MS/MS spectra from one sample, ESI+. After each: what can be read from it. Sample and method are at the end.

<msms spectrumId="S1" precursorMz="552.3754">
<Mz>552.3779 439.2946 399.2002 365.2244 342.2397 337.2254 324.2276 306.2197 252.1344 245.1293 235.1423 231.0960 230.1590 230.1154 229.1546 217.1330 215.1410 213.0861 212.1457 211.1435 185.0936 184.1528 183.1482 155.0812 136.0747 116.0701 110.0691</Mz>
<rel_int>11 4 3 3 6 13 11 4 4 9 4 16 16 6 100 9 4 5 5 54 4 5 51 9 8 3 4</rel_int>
<ann>"C28H50N5O6+ (precursor)" "C27H39N2O3+ (CH11N3O3 lost)" "" "" "" "" "C17H30N3O3+" "" "" "" "C13H19N2O2+" "C9H15N2O5+" "" "C14H16NO2+" "C11H21N2O3+" "C13H17N2O+" "" "C9H13N2O4+" "" "C11H19N2O2+" "" "" "C10H19N2O+" "C7H11N2O2+" "C8H10NO+" "" ""</ann>
</msms>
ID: C28H50N5O6+; most likely C28H49N5O6 as [M+H]+. No structure assigned. Estimated probability 0.90. RT 4.8 min.
Chance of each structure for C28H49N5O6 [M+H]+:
- CC(C)CC(N)C(=O)N1CCCC1C(=O)NC(CC(C)C)C(=O)N1CCCC1C(=O)NC(CC(C)C)C(=O)O (11%)
- CCC(C)C(N)C(=O)N1CCCC1C(=O)NC(C(=O)N1CCCC1C(=O)NC(C(=O)O)C(C)CC)C(C)CC (in silico) (4%)
- none of these (85%)

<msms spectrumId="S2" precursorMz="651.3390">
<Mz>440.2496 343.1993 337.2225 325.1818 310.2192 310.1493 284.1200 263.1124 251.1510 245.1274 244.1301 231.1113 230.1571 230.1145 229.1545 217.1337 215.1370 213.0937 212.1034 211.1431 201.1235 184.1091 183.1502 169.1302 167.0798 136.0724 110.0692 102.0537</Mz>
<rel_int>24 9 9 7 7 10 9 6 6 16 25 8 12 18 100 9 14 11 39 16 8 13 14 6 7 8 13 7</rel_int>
<ann>"" "C20H27N2O3+" "" "" "C14H32NO6+" "" "" "" "" "C14H17N2O2+" "" "C13H15N2O2+" "" "" "C11H21N2O3+" "C13H17N2O+" "C10H19N2O3+" "" "" "C11H19N2O2+" "C9H17N2O3+" "" "" "" "C8H11N2O2+" "" "" "C4H8NO2+"</ann>
</msms>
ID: Best ion formula, uncertain: C30H47N6O10+. This scan alone may not settle the call. Estimated probability 0.69. RT 4.9 min.

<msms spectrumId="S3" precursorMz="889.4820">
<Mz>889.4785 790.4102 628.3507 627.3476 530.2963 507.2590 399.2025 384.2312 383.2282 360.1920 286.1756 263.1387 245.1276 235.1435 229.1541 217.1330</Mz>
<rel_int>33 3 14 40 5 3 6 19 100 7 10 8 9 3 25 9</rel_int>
<ann>"C46H65N8O10+ (precursor)" "" "" "" "" "" "" "" "" "" "" "C14H19N2O3+" "C14H17N2O2+" "" "C11H21N2O3+" "C13H17N2O+"</ann>
</msms>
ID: Tentatively CCC(C)C(NC(=O)C1CCCN1C(=O)CNC(=O)C1CCCN1C(=O)C(Cc1ccccc1)NC(=O)C1CCCN1C(=O)C(Cc1ccc(O)cc1)NC(=O)C(N)C(C)C)C(=O)O or a related isomer (C46H64N8O10, [M+H]+). Likely class: Carboxylic acids and derivatives. Estimated probability 0.51. RT 4.9 min.
Chance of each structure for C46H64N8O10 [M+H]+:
- CCC(C)C(NC(=O)C1CCCN1C(=O)CNC(=O)C1CCCN1C(=O)C(Cc1ccccc1)NC(=O)C1CCCN1C(=O)C(Cc1ccc(O)cc1)NC(=O)C(N)C(C)C)C(=O)O (38%)
- none of these (62%)

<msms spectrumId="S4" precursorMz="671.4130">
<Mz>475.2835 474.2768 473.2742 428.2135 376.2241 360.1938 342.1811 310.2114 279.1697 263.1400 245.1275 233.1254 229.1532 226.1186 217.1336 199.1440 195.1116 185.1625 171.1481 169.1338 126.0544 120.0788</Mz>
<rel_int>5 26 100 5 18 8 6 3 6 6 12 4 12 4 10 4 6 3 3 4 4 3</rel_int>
<ann>"" "" "C25H37N4O5+ (C10H18N2O2 lost)" "" "" "C24H26NO2+" "" "" "C15H23N2O3+" "" "C14H17N2O2+" "" "C11H21N2O3+" "C10H16N3O3+" "C13H17N2O+" "C10H19N2O2+" "C10H15N2O2+" "" "" "" "" ""</ann>
</msms>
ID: Tentatively CC(C)CC(NC(=O)C(Cc1ccccc1)NC(=O)C1CCCN1C(=O)C1CCCN1C(=O)C(NC(=O)C(N)C(C)C)C(C)C)C(=O)O or a related isomer (C35H54N6O7, [M+H]+). Likely class: Polypeptides. Estimated probability 0.56. RT 4.9 min.
Chance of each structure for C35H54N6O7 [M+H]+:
- CC(C)CC(NC(=O)C(Cc1ccccc1)NC(=O)C1CCCN1C(=O)C1CCCN1C(=O)C(NC(=O)C(N)C(C)C)C(C)C)C(=O)O (56%)
- CCC(C)C(NC(=O)C(Cc1ccccc1)NC(=O)C1CCCN1C(=O)C1CCCN1C(=O)C(NC(=O)C(N)C(C)C)C(C)C)C(=O)O (in silico) (5%)
- none of these (39%)

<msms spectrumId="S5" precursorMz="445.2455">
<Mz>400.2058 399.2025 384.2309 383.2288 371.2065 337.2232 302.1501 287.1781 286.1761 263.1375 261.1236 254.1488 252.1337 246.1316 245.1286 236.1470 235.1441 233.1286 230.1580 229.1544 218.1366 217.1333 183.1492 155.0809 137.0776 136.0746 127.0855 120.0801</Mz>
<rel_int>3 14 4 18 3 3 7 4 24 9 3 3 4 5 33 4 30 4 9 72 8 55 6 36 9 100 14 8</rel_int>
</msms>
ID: Neutral losses: C2H6O to 399.2025. By mass alone: 120.0801 C8H10N+. RT 4.9 min.

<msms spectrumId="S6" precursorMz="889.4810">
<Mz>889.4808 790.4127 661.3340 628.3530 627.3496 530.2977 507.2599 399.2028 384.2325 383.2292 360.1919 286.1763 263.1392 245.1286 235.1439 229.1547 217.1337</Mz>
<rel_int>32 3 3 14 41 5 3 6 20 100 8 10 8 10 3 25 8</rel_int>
<ann>"C46H65N8O10+ (precursor)" "" "" "" "" "" "" "" "" "" "" "" "C14H19N2O3+" "" "" "C11H21N2O3+" "C13H17N2O+"</ann>
</msms>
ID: Tentatively CCC(C)C(NC(=O)C1CCCN1C(=O)CNC(=O)C1CCCN1C(=O)C(Cc1ccccc1)NC(=O)C1CCCN1C(=O)C(Cc1ccc(O)cc1)NC(=O)C(N)C(C)C)C(=O)O or a related isomer (C46H64N8O10, [M+H]+). Likely class: Carboxylic acids and derivatives. Estimated probability 0.51. RT 4.9 min.
Chance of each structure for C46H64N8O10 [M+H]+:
- CCC(C)C(NC(=O)C1CCCN1C(=O)CNC(=O)C1CCCN1C(=O)C(Cc1ccccc1)NC(=O)C1CCCN1C(=O)C(Cc1ccc(O)cc1)NC(=O)C(N)C(C)C)C(=O)O (38%)
- none of these (62%)

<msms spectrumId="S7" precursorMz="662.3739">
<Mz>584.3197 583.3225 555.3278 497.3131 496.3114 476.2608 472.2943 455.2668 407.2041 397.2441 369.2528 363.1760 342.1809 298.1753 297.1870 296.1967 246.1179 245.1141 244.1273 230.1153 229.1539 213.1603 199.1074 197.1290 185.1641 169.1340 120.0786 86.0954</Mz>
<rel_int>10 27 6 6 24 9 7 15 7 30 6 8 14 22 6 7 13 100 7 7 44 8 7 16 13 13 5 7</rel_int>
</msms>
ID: By mass alone: 169.1340 C9H17N2O+, 86.0954 C5H12N+. RT 5.2 min.

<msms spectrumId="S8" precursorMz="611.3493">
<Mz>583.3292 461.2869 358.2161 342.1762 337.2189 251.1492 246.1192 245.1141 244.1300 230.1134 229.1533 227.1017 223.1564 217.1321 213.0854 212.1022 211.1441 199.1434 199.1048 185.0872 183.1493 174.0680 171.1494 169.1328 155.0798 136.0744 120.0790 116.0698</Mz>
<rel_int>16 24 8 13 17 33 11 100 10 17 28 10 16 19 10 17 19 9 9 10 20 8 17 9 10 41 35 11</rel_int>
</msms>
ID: By mass alone: 171.1494 C9H19N2O+, 116.0698 C5H10NO2+. RT 5.2 min.

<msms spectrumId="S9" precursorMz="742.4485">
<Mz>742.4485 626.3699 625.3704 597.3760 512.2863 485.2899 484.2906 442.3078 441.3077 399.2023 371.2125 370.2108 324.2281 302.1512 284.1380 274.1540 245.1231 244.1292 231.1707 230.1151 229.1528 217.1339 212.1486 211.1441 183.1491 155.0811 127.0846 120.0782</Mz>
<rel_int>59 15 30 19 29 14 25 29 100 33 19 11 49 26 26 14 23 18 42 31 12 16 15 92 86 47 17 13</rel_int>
<ann>"C38H60N7O8+ (precursor)" "" "" "" "C27H38N5O5+" "" "" "" "" "" "" "C21H28N3O3+" "" "C21H20NO+" "C16H18N3O2+" "C15H20N3O2+" "C9H17N4O4+" "" "C11H23N2O3+" "" "C11H21N2O3+" "C13H17N2O+" "" "C11H19N2O2+" "C10H19N2O+" "C7H11N2O2+" "" ""</ann>
</msms>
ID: Tentatively CCC(C)C(NC(=O)C(NC(=O)C1CCCN1C(=O)C(Cc1ccccc1)NC(=O)C1CCCN1C(=O)CN)C(C)CC)C(=O)NC(C(=O)O)C(C)C or a related isomer (C38H59N7O8, [M+H]+). Likely class: Polypeptides. Estimated probability 0.52. RT 5.2 min.
Chance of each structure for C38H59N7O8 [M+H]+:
- CCC(C)C(NC(=O)C(NC(=O)C1CCCN1C(=O)C(Cc1ccccc1)NC(=O)C1CCCN1C(=O)CN)C(C)CC)C(=O)NC(C(=O)O)C(C)C (42%)
- CCC(C)C(NC(=O)C1CCCN1C(=O)C(Cc1ccccc1)NC(=O)C1CCCN1C(=O)CN)C(=O)NC(CC(C)C)C(=O)NC(C(=O)O)C(C)C (12%)
- none of these (46%)

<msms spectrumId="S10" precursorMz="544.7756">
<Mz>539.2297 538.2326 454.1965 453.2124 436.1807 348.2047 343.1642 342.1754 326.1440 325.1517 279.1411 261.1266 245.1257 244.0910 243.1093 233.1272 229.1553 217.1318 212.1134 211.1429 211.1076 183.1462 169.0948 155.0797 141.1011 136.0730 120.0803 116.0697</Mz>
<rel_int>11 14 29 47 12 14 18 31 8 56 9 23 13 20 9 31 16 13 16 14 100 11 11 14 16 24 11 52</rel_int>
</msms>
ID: By mass alone: 120.0803 C8H10N+, 116.0697 C5H10NO2+. RT 5.2 min.

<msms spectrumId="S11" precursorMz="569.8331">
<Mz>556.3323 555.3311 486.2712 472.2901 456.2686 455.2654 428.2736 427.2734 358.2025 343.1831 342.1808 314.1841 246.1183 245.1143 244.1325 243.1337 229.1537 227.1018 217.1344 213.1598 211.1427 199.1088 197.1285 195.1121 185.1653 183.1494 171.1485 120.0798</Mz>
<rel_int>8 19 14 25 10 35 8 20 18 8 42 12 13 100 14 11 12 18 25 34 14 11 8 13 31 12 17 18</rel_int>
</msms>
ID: Unassigned. RT 5.2 min.

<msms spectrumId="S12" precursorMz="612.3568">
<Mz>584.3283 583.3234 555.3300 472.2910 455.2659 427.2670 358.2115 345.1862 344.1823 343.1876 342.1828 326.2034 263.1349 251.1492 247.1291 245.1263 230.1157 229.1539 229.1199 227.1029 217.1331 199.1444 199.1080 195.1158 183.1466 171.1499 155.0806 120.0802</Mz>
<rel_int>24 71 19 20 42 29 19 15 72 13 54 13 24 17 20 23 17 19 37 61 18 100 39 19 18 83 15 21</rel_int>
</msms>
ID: By mass alone: 120.0802 C8H10N+. Often a marker: 120.0802 (phenylalanine immonium); isomers are possible. RT 5.3 min.

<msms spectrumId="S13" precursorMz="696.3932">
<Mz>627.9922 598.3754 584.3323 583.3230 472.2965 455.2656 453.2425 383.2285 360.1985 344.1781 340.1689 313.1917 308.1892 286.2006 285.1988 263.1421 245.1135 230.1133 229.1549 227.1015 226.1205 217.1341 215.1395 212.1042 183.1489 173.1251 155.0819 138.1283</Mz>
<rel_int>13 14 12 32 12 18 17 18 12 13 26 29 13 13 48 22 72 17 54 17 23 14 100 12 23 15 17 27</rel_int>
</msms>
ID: By mass alone: 138.1283 C9H16N+. RT 5.5 min.

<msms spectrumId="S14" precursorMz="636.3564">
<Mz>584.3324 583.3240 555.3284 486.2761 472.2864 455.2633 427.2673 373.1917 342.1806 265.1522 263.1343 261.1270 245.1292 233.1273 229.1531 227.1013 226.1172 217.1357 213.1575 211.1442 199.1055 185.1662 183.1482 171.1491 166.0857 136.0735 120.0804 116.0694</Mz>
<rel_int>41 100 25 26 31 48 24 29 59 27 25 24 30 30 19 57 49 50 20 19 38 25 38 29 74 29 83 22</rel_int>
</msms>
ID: By mass alone: 120.0804 C8H10N+, 116.0694 C5H10NO2+. Often a marker: 120.0804 (phenylalanine immonium); isomers are possible. RT 5.5 min.

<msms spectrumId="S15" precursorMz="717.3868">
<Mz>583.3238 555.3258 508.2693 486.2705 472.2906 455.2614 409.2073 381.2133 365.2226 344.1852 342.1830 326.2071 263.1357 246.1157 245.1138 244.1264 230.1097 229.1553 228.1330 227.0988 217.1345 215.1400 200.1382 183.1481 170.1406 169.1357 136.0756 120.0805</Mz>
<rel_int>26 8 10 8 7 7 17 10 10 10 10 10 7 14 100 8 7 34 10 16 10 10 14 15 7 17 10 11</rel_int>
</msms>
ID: By mass alone: 120.0805 C8H10N+. RT 5.6 min.

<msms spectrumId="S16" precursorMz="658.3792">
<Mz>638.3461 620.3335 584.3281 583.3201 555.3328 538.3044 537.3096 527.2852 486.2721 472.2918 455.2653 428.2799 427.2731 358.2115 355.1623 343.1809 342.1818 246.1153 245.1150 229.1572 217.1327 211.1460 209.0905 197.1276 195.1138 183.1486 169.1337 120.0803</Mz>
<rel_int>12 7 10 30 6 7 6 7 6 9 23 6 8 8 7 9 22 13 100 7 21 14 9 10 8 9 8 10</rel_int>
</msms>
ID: By mass alone: 169.1337 C9H17N2O+, 120.0803 C8H10N+. RT 5.6 min.

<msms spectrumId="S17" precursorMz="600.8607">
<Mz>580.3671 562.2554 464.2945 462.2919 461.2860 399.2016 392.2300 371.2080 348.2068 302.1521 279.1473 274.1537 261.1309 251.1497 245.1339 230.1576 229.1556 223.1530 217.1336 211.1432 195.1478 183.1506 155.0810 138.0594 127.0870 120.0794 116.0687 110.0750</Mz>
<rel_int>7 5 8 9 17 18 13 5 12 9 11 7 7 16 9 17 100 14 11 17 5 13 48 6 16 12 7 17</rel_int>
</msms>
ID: By mass alone: 127.0870 C6H11N2O+, 116.0687 C5H10NO2+. RT 5.7 min.

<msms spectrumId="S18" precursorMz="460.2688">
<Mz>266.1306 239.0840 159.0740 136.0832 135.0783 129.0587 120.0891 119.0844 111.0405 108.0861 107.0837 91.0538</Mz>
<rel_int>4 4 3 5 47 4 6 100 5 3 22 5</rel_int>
<ann>"" "" "" "" "" "" "" "C9H11+" "" "" "C8H11+" "C7H7+"</ann>
</msms>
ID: Ion formula C26H38NO6+; adduct and structure open. This scan alone may not settle the call. Estimated probability 0.96. RT 6.2 min.

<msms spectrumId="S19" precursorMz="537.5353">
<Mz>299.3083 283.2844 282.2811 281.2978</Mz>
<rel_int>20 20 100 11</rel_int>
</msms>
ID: Ion formula C34H69N2O2+; adduct and structure open. This scan alone may not settle the call. RT 6.4 min.

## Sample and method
Species: Staphylococcus aureus
MS platform: impact
Study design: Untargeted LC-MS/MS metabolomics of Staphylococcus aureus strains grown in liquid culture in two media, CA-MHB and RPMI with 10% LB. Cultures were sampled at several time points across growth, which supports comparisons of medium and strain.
Method: positive polarity, MS2
Medium: CA-MHB
Time: 4.50 h
Strain: D712
Study: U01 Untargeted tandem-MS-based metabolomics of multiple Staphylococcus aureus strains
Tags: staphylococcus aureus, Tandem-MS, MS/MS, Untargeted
